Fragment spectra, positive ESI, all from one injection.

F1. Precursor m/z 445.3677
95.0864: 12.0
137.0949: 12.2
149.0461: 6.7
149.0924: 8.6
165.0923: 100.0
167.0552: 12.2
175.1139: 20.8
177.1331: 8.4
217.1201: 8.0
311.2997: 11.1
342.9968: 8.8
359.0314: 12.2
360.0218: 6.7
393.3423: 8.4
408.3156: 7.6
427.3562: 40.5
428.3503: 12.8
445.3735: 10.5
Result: Best ion formula, uncertain: C29H49O3+. Retention time: 8.1 min.

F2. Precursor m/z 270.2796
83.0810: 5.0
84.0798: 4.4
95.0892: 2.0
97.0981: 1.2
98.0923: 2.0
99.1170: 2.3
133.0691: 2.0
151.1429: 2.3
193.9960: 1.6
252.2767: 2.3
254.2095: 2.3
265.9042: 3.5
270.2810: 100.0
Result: Best ion formula, uncertain: C17H36NO+. Retention time: 8.1 min.

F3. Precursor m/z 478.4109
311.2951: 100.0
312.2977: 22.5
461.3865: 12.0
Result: Composition C26H56NO6+; not identified further. Some main peaks are unassigned, so the spectrum may be mixed. Retention time: 8.2 min.

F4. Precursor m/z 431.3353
120.0833: 5.6
165.0884: 19.6
311.2942: 100.0 [C20H39O2+]
312.2967: 22.4
Result: [M+H]+ of C24H46O6; a weak lead is Sorbitan stearate, CCCCCCCCCCCCCCCCCC(=O)OCC(O)C1OCC(O)C1O or something close to it. Estimated probability 0.61. Retention time: 8.0 min.
Chance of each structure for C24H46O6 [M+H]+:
0.24 2-[2-(2-octadecanoyloxyethoxy)ethoxy]acetic acid, CCCCCCCCCCCCCCCCCC(=O)OCCOCCOCC(=O)O
0.24 Sorbitan stearate, CCCCCCCCCCCCCCCCCC(=O)OCC(O)C1OCC(O)C1O
0.03 CC(C)CCCCCCCCCCCCCCC(=O)OCC(O)C1OCC(O)C1O
0.49 other

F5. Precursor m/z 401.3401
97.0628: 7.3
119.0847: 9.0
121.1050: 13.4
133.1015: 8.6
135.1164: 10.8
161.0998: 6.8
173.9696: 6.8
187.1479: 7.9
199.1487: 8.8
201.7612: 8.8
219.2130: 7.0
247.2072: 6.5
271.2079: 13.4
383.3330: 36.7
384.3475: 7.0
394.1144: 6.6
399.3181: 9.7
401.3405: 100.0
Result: Composition C27H45O2+; not identified further. A better scan would help confirm this. Retention time: 8.1 min.

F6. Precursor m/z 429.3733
137.0979: 8.4
165.0909: 100.0 [C10H13O2+]
166.0960: 12.5
179.1078: 7.0 [C11H15O2+]
205.1235: 7.0 [C13H17O2+]
311.2955: 20.1 [C20H39O2+]
427.3116: 4.1
427.3599: 5.2
429.3738: 5.7 [C29H49O2+ (precursor)]
Result: Composition C29H49O2+; not identified further. A better scan would help confirm this. Estimated probability 0.95. Retention time: 8.1 min.

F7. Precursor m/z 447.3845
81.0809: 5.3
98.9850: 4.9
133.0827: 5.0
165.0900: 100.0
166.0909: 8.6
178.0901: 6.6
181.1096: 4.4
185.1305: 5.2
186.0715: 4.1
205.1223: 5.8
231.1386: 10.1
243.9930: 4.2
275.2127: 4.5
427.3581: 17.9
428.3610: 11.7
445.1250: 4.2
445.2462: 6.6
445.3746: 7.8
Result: Best ion formula, uncertain: C29H51O3+. Retention time: 8.1 min.

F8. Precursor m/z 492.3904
311.2957: 100.0 [C20H39O2+]
312.3000: 25.4
313.2985: 4.9
Result: Ion C26H54NO7+, likely [M+NH4]+ of C26H50O7; structure open. Estimated probability 0.81. Retention time: 8.0 min.
Chance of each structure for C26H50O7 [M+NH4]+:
0.46 2-[2-[2-(2-octadecanoyloxyethoxy)ethoxy]ethoxy]acetic acid, CCCCCCCCCCCCCCCCCC(=O)OCCOCCOCCOCC(=O)O
0.54 other

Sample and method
Organism: Homo sapiens
Acquired on: maXis impact HD
Study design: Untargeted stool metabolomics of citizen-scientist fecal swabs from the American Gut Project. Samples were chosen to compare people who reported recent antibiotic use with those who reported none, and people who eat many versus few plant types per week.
Extract: 90% ethanol-water
Material: stool (fecal swab)
Method: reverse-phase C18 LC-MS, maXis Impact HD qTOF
Project: American Gut Phase 1 - Metabolomics
